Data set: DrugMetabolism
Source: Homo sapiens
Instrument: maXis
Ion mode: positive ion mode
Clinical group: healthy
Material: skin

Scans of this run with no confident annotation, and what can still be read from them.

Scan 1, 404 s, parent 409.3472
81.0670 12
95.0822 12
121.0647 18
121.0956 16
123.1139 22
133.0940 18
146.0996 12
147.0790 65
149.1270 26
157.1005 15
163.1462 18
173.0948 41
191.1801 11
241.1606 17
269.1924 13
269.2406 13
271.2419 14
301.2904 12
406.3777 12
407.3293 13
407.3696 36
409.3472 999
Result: Unknown.

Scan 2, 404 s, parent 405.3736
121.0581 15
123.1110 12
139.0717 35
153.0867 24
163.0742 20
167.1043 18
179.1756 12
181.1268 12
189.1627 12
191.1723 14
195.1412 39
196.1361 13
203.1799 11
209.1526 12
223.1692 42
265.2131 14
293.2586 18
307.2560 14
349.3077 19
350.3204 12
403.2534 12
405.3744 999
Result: Mass differences fit C4H8 to 349.3077.

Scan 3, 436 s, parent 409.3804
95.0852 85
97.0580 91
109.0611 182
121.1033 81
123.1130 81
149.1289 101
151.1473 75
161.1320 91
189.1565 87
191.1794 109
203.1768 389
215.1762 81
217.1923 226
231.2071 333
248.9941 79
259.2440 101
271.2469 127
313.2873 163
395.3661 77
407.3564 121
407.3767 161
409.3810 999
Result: Tentative composition C30H49+. A better scan would help confirm this.

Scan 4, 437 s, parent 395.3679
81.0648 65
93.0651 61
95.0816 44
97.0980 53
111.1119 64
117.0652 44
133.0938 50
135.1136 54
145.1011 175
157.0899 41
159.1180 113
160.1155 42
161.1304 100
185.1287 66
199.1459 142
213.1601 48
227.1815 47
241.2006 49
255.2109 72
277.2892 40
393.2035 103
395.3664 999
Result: Tentative composition C29H47+.
